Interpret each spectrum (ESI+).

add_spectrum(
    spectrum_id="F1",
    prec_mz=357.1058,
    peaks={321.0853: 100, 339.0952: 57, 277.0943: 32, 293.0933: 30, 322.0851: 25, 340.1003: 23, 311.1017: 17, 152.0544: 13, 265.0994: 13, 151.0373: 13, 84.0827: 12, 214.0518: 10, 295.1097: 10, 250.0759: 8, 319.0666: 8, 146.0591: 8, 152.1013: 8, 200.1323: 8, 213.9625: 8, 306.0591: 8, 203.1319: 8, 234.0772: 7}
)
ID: Mass differences fit H2O to 339.0952, 2 H2O to 321.0853, CH2O2 to 311.1017. C18H17N2O6+; most likely C18H16N2O6 as [M+H]+. No structure assigned. Confidence 0.73. RT = 3.2 min.
Structure candidates for C18H16N2O6 [M+H]+, most likely first: CCCCc1cc2c(=O)cc(C(=O)O)[nH]c2c2c(=O)cc(C(=O)O)[nH]c12 0.27; something else 0.73

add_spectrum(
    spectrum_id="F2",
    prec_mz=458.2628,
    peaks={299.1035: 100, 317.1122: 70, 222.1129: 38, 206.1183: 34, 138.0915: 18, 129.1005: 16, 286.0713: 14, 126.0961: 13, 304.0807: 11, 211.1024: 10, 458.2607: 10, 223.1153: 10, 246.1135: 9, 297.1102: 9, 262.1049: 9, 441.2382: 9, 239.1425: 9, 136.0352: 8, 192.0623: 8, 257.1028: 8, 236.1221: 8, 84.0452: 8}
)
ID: Best ion formula, uncertain: C25H36N3O5+. Confidence 0.66. RT = 3.4 min

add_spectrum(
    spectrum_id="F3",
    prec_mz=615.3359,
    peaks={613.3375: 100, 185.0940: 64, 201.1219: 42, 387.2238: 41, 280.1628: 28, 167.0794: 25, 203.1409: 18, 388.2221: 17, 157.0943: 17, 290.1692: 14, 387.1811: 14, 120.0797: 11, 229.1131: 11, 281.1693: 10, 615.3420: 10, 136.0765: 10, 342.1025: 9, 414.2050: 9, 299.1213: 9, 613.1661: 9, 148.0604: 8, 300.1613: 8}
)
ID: C27H47N6O10+; most likely C27H46N6O10 as [M+H]+. No structure assigned. Confidence 0.92. RT = 3.6 min

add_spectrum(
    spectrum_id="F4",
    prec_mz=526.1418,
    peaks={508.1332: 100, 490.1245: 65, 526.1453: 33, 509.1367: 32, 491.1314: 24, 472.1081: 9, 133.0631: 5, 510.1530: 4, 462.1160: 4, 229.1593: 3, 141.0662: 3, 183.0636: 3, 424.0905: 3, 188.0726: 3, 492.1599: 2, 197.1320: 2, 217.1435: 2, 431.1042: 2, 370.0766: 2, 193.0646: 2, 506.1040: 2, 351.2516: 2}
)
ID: Mass differences fit H2O to 508.1332, 2 H2O to 490.1245. Candidate ion formulas, none certain: C25H24N3O10+, score 0.11. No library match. RT = 3.6 min

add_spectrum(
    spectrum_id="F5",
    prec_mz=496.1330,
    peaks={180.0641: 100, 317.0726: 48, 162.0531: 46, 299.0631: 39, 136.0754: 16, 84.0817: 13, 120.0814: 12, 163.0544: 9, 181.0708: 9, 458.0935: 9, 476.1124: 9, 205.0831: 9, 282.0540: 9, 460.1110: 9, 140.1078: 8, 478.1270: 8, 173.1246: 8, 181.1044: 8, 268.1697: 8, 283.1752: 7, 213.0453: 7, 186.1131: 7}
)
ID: By mass alone: 140.1078 C8H14NO+, 120.0814 C8H10N+, 84.0817 C5H10N+. No formula scored well. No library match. RT = 3.7 min

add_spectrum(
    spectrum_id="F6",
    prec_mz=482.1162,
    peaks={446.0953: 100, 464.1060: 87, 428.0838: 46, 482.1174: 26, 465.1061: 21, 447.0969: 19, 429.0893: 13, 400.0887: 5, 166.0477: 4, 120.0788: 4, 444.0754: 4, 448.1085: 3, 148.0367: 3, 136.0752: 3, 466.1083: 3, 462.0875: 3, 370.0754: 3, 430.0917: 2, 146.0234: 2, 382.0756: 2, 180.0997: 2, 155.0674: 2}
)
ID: Mass differences fit H2O to 464.1060, 2 H2O to 446.0953, 3 H2O to 428.0838. No formula scored well. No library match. RT = 3.8 min

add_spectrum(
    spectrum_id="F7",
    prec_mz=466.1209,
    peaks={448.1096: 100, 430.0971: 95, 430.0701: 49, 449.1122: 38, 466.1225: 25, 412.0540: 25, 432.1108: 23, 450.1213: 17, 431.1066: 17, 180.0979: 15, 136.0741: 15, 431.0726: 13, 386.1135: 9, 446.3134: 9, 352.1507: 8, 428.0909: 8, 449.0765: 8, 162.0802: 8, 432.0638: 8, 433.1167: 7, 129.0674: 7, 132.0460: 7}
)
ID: Mass differences fit H2O to 448.1096. No formula scored well. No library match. RT = 3.8 min

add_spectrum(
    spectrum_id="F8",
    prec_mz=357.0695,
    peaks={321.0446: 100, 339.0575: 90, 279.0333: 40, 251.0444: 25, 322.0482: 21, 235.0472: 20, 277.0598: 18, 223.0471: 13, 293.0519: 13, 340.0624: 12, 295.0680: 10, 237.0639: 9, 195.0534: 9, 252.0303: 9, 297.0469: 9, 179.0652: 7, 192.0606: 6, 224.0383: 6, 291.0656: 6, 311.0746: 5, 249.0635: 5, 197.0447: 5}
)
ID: Mass differences fit H2O to 339.0575. C17H13N2O7+; most likely C17H12N2O7 as [M+H]+. No structure assigned. Confidence 0.96. RT = 3.8 min

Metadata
The study covers: Homo sapiens, Bacteria
Instrument: Orbitrap Fusion
Preparation in this study: Fecal samples; TMT MS3 quantitative proteomics on Orbitrap Fusion; metabolomics by LC-MS/MS on Bruker Maxis qTOF.
Study: UC Severity Multiomics MSV000082094
Tags: Ulcerative Colitis, Metaproteomics, Quantitative Proteomics
